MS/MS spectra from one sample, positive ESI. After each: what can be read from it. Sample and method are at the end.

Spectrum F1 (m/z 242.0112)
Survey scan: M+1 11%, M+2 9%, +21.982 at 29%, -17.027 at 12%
41.041;24|43.017;23 C2H3O+|44.979;51 CHS+|46.995;23 CH3S+|55.018;27 C3H3O+|56.047;24 C3H6N+|74.003;25|78.966;100 CH3S2+|
120.009;38|163.024;24
Annotation: Ion C6H12NO5S2+, likely [M+H]+ of C6H11NO5S2; structure open. Class: Carboxylic acids and derivatives. A better scan would help confirm this. Estimated probability 0.90. Observed at 1.5 min. Energy setting: 20.
Candidates for C6H11NO5S2 [M+H]+, with the chance of each: 3-Mercaptolactate-cysteine disulfide, NC(CSSCC(O)C(=O)O)C(=O)O 27% | not listed 73%

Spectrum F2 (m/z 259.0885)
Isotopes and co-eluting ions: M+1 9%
43.017;13 C2H3O+|54.033;16 C3H4N+|57.033;15 C3H5O+|71.013;9 C3H3O2+|81.043;65 C4H5N2+|84.078;10|120.006;8|127.048;100 C5H7N2O2+|
128.052;9|132.063;13
Annotation: Ion C10H15N2O6+, likely [M+H]+ of C10H14N2O6; structure open. Class: Pyrimidine nucleosides. Estimated probability 0.87. Observed at 1.5 min. Energy setting: 20.
Candidates for C10H14N2O6 [M+H]+, with the chance of each: Imidazoleacetic acid riboside, O=C(O)Cc1cn(C2OC(CO)C(O)C2O)cn1 12% | O=C(O)Cc1cncn1C1OC(CO)C(O)C1O 3% | not listed 85%

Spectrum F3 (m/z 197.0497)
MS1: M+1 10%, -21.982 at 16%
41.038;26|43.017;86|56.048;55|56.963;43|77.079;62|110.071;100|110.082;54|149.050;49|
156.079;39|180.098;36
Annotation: Small ions: 56.048 C3H6N+, 43.017 C2H3O+. Observed at 1.5 min. Energy setting: 20.

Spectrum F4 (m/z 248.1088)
44.049;31 C2H6N+|57.033;31 C3H5O+|58.065;42 C3H8N+|59.072;26|60.080;100 C3H10N+|70.064;48 C4H8N+|74.058;54 C3H8NO+|84.042;37 C4H6NO+|
144.101;27 C7H14NO2+|248.110;67 C10H18NO6+ precursor
Annotation: [M+H]+ of C10H17NO6; a weak lead is Malonylcarnitine, C[N+](C)(C)CC(CC(=O)[O-])OC(=O)CC(=O)O or something close to it. A better scan would help confirm this. Estimated probability 0.57. Observed at 1.5 min. Energy setting: 20.
Candidates for C10H17NO6 [M+H]+, with the chance of each: Malonylcarnitine, C[N+](C)(C)CC(CC(=O)[O-])OC(=O)CC(=O)O 27% | not listed 73%

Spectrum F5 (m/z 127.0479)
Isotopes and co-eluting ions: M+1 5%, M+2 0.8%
54.033;100 C3H4N+|55.053;25 C4H7+|56.050;26 C3H6N+|67.004;11|67.053;28|81.043;29 C4H5N2+|95.072;18|102.020;5|
115.882;5
Annotation: Ion C5H7N2O2+, likely [M+H]+ of C5H6N2O2; structure open. A better scan would help confirm this. Estimated probability 0.85. Observed at 1.5 min. Energy setting: 20.
Candidates for C5H6N2O2 [M+H]+, with the chance of each: 1-Imidazoleacetic acid, O=C(O)Cn1ccnc1 17% | 4-imidazoleacetic acid, O=C(O)Cc1cnc[nH]1 5% | not listed 78%

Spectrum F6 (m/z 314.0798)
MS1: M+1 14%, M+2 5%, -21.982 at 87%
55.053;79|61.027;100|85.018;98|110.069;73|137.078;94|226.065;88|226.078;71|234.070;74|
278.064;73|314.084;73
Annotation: Small ions: 61.027 C2H5O2+, 55.053 C4H7+. Observed at 1.5 min. Energy setting: 20.

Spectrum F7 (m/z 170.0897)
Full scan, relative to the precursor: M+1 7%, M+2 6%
42.033;33 C2H4N+|43.017;68 C2H3O+|44.048;40 C2H6N+|54.033;60 C3H4N+|55.053;36 C4H7+|72.043;48 C3H6NO+|96.067;39|124.085;100 C6H10N3+|
125.088;32|128.066;28
Annotation: [M+H]+ of C7H11N3O2, probably 1-Methyl-L-histidine, Cn1cnc(CC(N)C(=O)O)c1. A better scan would help confirm this. Estimated probability 0.79. Observed at 1.5 min. Energy setting: 20.
Candidates for C7H11N3O2 [M+H]+, with the chance of each: 1-Methyl-L-histidine, Cn1cnc(CC(N)C(=O)O)c1 79% | not listed 21%

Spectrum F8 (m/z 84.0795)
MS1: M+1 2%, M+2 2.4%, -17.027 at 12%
42.034;65 C2H4N+|55.063;33|56.050;100 C3H6N+|67.054;33 C5H7+|84.079;74 C5H10N+ precursor
Annotation: Ion C5H10N+, likely [M+H]+ of C5H9N; structure open. Estimated probability 0.74. Observed at 1.5 min. Energy setting: 20.
Candidates for C5H9N [M+H]+, with the chance of each: 2-Methylbutyronitrile, CCC(C)C#N 30% | 2-methyl-3-methylideneazetidine, C=C1CNC1C 3% | not listed 67%

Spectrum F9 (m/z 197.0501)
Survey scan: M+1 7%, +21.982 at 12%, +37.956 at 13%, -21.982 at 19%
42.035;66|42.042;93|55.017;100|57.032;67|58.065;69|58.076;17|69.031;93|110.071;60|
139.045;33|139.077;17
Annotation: Small ions: 57.032 C3H5O+, 55.017 C3H3O+, 42.035 C2H4N+. Observed at 1.5 min. Energy setting: 20.

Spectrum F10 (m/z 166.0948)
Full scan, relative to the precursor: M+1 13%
43.017;93 C2H3O+|53.003;29 C3HO+|54.034;47 C3H4N+|56.050;24 C3H6N+|67.040;32|81.045;26 C4H5N2+|83.059;70 C4H7N2+|85.947;6|
124.086;100 C6H10N3+|125.085;8
Annotation: Tentative composition C8H12N3O+. A better scan would help confirm this. Estimated probability 0.80. Observed at 1.5 min. Energy setting: 20.

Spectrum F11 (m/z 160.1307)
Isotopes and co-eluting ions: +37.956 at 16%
42.037;16|43.019;15 C2H3O+|44.049;51 C2H6N+|55.016;14|55.053;100 C4H7+|58.064;27 C3H8N+|59.049;24 C3H7O+|60.080;59 C3H10N+|
84.081;16 C5H10N+|102.060;14
Annotation: Tentative composition C8H18NO2+. Estimated probability 0.76. Observed at 1.5 min. Energy setting: 20.

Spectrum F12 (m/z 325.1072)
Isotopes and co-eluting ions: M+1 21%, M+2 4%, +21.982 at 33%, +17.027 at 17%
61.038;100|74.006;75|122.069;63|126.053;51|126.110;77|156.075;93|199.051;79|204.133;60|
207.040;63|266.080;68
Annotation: Tentative composition C12H21O10+. A better scan would help confirm this. Some main peaks are unassigned, so the spectrum may be mixed. Observed at 1.5 min. Energy setting: 20.

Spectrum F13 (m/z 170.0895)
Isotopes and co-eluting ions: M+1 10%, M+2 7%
42.033;69 C2H4N+|45.032;24|54.033;100 C3H4N+|56.048;35 C3H6N+|69.055;33|70.064;40 C4H8N+|81.043;32 C4H5N2+|96.067;33|
100.075;32 C5H10NO+|124.083;64
Annotation: Ion C7H12N3O2+, likely [M+H]+ of C7H11N3O2; structure open. A better scan would help confirm this. Estimated probability 0.75. Observed at 1.5 min. Energy setting: 20.
Candidates for C7H11N3O2 [M+H]+, with the chance of each: 1-Methyl-L-histidine, Cn1cnc(CC(N)C(=O)O)c1 22% | aminozooanemonin, Cn1cc(CC(=O)[O-])[n+](C)c1N 8% | 3-methylhistidine, Cn1cncc1CC(N)C(=O)O 5% | not listed 65%

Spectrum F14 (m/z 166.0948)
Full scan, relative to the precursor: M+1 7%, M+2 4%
43.019;100 C2H3O+|56.048;73 C3H6N+|57.050;37|124.085;93 C6H10N3+|125.071;42 C6H9N2O+|166.097;24 C8H12N3O+ precursor
Annotation: Tentative composition C8H12N3O+. A better scan would help confirm this. Estimated probability 0.82. Observed at 1.5 min. Energy setting: 20.

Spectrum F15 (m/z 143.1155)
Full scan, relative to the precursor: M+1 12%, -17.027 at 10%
41.026;24|42.034;35 C2H4N+|46.031;23|51.994;28|55.053;21 C4H7+|56.048;48 C3H6N+|58.064;53 C3H8N+|70.064;52 C4H8N+|
84.079;100 C5H10N+|130.073;32
Annotation: Ion formula C7H15N2O+; adduct and structure open. A better scan would help confirm this. Estimated probability 0.92. Observed at 1.5 min. Energy setting: 20.

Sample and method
Sample origin: Homo sapiens
Mass spectrometer: Bruker TIMS tof MS
Run details: material: urine; extract: FASP filtrate; factor: Metabolite peak Area; sample source: Urine
Title: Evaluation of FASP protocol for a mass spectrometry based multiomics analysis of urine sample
